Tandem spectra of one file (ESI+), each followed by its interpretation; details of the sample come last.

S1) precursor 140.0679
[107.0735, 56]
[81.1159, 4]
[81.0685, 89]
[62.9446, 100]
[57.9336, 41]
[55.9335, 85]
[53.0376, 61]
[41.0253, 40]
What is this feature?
Best ion formula, uncertain: C5H11NNaO2+. A better scan would help confirm this. Some main peaks are unassigned, so the spectrum may be mixed. It comes off at 9.0 min.

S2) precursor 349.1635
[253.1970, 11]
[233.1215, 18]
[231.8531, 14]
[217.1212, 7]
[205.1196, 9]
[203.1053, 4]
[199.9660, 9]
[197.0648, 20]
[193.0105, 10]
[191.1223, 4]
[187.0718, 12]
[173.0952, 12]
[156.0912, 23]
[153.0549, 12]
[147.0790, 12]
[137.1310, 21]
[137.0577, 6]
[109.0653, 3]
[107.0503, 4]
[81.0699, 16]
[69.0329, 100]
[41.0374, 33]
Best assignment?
Best ion formula, uncertain: C19H25O6+. It comes off at 9.0 min.

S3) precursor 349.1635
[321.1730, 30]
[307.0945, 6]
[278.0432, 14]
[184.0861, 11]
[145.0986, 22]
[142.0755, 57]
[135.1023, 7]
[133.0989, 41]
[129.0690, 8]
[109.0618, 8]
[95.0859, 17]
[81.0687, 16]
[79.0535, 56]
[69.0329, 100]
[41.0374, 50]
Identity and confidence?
Best ion formula, uncertain: C19H25O6+. It comes off at 9.1 min.

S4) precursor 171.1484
[89.0916, 3]
[89.0703, 35] <C3H9N2O+ (C6H10 lost)>
[83.0881, 27]
[72.0433, 100] <C3H6NO+ (C6H13N lost)>
[55.0819, 4]
[55.0534, 49] <C4H7+ (C5H12N2O lost)>
[46.0643, 32] <C2H8N+ (C7H11NO lost)>
Best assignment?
C9H19N2O+; most likely C9H18N2O as [M+H]+. No structure assigned. A better scan would help confirm this. It comes off at 9.1 min.
Candidates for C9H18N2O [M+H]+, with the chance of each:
3-Cyclohexyl-1,1-dimethylurea, CN(C)C(=O)NC1CCCCC1 32%
other 68%

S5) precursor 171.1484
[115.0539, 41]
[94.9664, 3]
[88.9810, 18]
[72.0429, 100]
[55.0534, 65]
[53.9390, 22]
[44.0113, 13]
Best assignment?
Composition C9H19N2O+; not identified further. A better scan would help confirm this. Some main peaks are unassigned, so the spectrum may be mixed. It comes off at 9.1 min.

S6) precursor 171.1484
[171.1500, 100] <precursor>
[130.0083, 15]
[89.0707, 34] <C3H9N2O+ (C6H10 lost)>
[83.0854, 6] <C6H11+ (*C1CCCCC1)>
[72.0434, 71] <C3H6NO+ (C6H13N lost)>
[46.0645, 99] <C2H8N+ (C7H11NO lost)>
What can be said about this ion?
[M+H]+ of C9H18N2O, probably 3-Cyclohexyl-1,1-dimethylurea, CN(C)C(=O)NC1CCCCC1. Likely class: Organic carbonic acids and derivatives. It comes off at 9.1 min.
Candidates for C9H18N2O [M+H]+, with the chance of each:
3-Cyclohexyl-1,1-dimethylurea, CN(C)C(=O)NC1CCCCC1 73%
other 27%

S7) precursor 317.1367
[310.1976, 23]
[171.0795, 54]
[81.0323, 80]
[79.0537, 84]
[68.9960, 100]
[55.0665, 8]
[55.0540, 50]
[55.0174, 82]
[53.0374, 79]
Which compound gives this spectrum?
Neutral losses: C6H10O4 to 171.0795. Low-mass fragments fit 79.0537 C6H7+, 55.0540 C4H7+, 55.0174 C3H3O+. No formula scored well. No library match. It comes off at 9.1 min.

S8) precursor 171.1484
[171.1497, 100] <precursor>
[130.0063, 16]
[99.9432, 10]
[89.0703, 45] <C3H9N2O+ (C6H10 lost)>
[72.0442, 31] <C3H6NO+ (C6H13N lost)>
Which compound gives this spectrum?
C9H19N2O+; most likely C9H18N2O as [M+H]+. No structure assigned. It comes off at 9.1 min.
Candidates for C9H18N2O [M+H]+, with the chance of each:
3-Cyclohexyl-1,1-dimethylurea, CN(C)C(=O)NC1CCCCC1 25%
other 75%

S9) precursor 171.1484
[89.0710, 23] <C3H9N2O+ (C6H10 lost)>
[88.9615, 7]
[88.9525, 17]
[83.0837, 23]
[72.0439, 68] <C3H6NO+ (C6H13N lost)>
[55.0536, 45] <C4H7+ (C5H12N2O lost)>
[46.0641, 100] <C2H8N+ (C7H11NO lost)>
Identity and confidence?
C9H19N2O+; most likely C9H18N2O as [M+H]+. No structure assigned. A better scan would help confirm this. It comes off at 9.1 min.
Candidates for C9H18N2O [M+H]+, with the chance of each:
3-Cyclohexyl-1,1-dimethylurea, CN(C)C(=O)NC1CCCCC1 32%
other 68%

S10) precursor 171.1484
[171.1469, 11] <precursor>
[89.0714, 33] <C3H9N2O+ (C6H10 lost)>
[83.0855, 4] <C6H11+ (*C1CCCCC1)>
[72.0439, 65] <C3H6NO+ (C6H13N lost)>
[70.9412, 25]
[55.0537, 8] <C4H7+ (C5H12N2O lost)>
[46.0648, 100] <C2H8N+ (C7H11NO lost)>
Identity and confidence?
[M+H]+ of C9H18N2O, probably 3-Cyclohexyl-1,1-dimethylurea, CN(C)C(=O)NC1CCCCC1. Likely class: Organic carbonic acids and derivatives. It comes off at 9.2 min.
Candidates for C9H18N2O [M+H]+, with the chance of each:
3-Cyclohexyl-1,1-dimethylurea, CN(C)C(=O)NC1CCCCC1 73%
other 27%

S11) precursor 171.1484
[88.9526, 58]
[72.0888, 4]
[72.0436, 100] <C3H6NO+ (C6H13N lost)>
[55.0538, 46] <C4H7+ (C5H12N2O lost)>
[46.0623, 13]
[41.0366, 36]
Best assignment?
[M+H]+ of C9H18N2O, probably 3-Cyclohexyl-1,1-dimethylurea, CN(C)C(=O)NC1CCCCC1. Likely class: Organic carbonic acids and derivatives. A better scan would help confirm this. It comes off at 9.2 min.
Candidates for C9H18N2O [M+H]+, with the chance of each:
3-Cyclohexyl-1,1-dimethylurea, CN(C)C(=O)NC1CCCCC1 86%
other 14%

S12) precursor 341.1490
[341.1496, 100] <precursor>
[339.0820, 3]
[324.1232, 4] <C19H18NO4+ (NH3 lost)>
[323.1406, 57]
[305.1300, 3]
[304.3627, 3]
[297.1599, 3] <C18H21N2O2+ (CO2 lost)>
[290.1075, 3]
[281.1314, 4]
[281.0923, 4] <C16H13N2O3+ (C3H8O lost)>
[241.1042, 5]
[240.1020, 16] <C15H14NO2+ (C4H7NO2 lost)>
[215.2182, 2]
[202.1219, 48] <C13H16NO+ (C6H5NO3 lost)>
[201.8366, 3]
[201.1161, 53]
[200.1067, 10] <C13H14NO+ (C6H7NO3 lost)>
[182.0950, 4] <C13H12N+ (C6H9NO4 lost)>
[170.0954, 22] <C12H12N+ (C7H9NO4 lost)>
[160.0756, 18] <C10H10NO+ (C9H11NO3 lost)>
[159.0668, 2]
[134.0602, 18] <C8H8NO+>
Identity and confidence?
C19H21N2O4+; most likely C19H20N2O4 as [M+H]+. No structure assigned. It comes off at 9.2 min.
Candidates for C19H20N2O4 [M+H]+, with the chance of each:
CC(=O)C1=C(O)C2C3C(=O)c4c(N)cccc4CC3C(C)(C)N2C1=O (in silico) 22%
other 78%

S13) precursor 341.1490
[305.1291, 23]
[295.1399, 26]
[236.1067, 20] <C16H14NO+ (C3H7NO3 lost)>
[222.0912, 27] <C15H12NO+ (C4H9NO3 lost)>
[211.1219, 26] <C14H15N2+ (C5H6O4 lost)>
[201.1152, 54] <C13H15NO+•>
[186.0886, 29]
[182.0803, 20] <C9H12NO3+ (C10H9NO lost)>
[172.1116, 49] <C12H14N+ (C7H7NO4 lost)>
[172.0746, 19] <C11H10NO+ (C8H11NO3 lost)>
[170.0961, 100] <C12H12N+ (C7H9NO4 lost)>
[160.0765, 93]
[159.0681, 43] <C10H9NO+•>
[153.0726, 20]
[143.0852, 21] <C11H11+ (C8H10N2O4 lost)>
[142.0635, 44]
[140.0698, 20] <C7H10NO2+>
[134.0585, 53]
[132.0793, 31]
[122.0595, 26] <C7H8NO+>
[106.0642, 33] <C7H8N+>
[79.0535, 39] <C6H7+>
Best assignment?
C19H21N2O4+; most likely C19H20N2O4 as [M+H]+. No structure assigned. It comes off at 9.2 min.

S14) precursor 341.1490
[288.1049, 41]
[273.0812, 26]
[202.1210, 50]
[201.1140, 64] <C13H15NO+•>
[200.1091, 37]
[194.0965, 88] <C14H12N+ (C5H9NO4 lost)>
[182.0579, 31]
[174.1258, 33]
[170.0967, 88] <C12H12N+ (C7H9NO4 lost)>
[169.0728, 52] <C8H11NO3+•>
[168.0784, 42] <C9H12O3+•>
[166.0480, 27]
[161.0785, 27]
[160.0759, 100] <C10H10NO+ (C9H11NO3 lost)>
[155.0713, 36]
[136.0761, 25] <C8H10NO+>
[134.0582, 32]
[132.0807, 54] <C9H10N+>
[129.0630, 25]
[106.0646, 94] <C7H8N+>
[85.0282, 33] <C4H5O2+>
[83.0485, 34] <C5H7O+>
Best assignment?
C19H21N2O4+; most likely C19H20N2O4 as [M+H]+. No structure assigned. It comes off at 9.3 min.

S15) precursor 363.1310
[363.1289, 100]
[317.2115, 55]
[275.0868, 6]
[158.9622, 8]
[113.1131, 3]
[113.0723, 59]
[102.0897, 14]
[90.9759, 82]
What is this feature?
Best ion formula, uncertain: C19H20N2NaO4+. Another ion of the same compound would help confirm this. It comes off at 9.3 min.

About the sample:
Organism or sample type: Aspergillus section Flavi
MS platform: Agilent Quadrupole Time-of-Flight LC/MS
Preparation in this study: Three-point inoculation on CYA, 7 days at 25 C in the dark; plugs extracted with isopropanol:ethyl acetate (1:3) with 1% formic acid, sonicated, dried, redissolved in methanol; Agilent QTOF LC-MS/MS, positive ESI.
Material: agar culture plugs
Extract: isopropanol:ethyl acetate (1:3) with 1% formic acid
Medium: Czapek yeast agar (CYA)
Time: 7 days
Project: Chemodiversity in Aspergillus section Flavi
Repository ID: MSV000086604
